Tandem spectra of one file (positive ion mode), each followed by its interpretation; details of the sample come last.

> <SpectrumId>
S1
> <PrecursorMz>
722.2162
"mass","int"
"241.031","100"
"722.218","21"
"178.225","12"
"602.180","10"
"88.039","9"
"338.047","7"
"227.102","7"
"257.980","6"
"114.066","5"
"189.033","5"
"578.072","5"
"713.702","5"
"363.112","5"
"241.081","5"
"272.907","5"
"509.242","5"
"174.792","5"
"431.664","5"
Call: Small ions: 114.066 C4H8N3O+, 88.039 C3H6NO2+. No confident formula. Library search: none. Collision energy 20.

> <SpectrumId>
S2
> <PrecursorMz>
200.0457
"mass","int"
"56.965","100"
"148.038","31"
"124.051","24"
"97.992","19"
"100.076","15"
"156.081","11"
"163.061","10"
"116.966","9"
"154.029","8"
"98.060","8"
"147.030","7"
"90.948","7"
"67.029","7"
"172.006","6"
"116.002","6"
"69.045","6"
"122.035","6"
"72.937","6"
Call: Small ions: 124.051 C5H6N3O+, 122.035 C5H4N3O+, 100.076 C5H10NO+, 98.060 C5H8NO+, 67.029 C3H3N2+. No confident formula. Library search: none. Collision energy 60.

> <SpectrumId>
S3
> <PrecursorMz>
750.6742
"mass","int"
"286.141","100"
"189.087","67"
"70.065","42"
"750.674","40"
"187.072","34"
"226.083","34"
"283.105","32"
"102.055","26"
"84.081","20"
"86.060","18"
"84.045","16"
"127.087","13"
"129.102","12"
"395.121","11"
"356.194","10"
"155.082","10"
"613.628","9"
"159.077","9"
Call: Small ions: 159.077 C6H11N2O3+, 155.082 C7H11N2O2+, 129.102 C6H13N2O+, 127.087 C6H11N2O+, 102.055 C4H8NO2+, 86.060 C4H8NO+, 84.081 C5H10N+, 84.045 C4H6NO+, 70.065 C4H8N+. Commonly read as 84.081 (lysine or pipecolate immonium), 84.045 (glutamate or glutamine fragment), 70.065 (proline immonium), though other structures fit. No confident formula. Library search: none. Collision energy 25.

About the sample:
Species named by the depositors: Homo sapiens
Study: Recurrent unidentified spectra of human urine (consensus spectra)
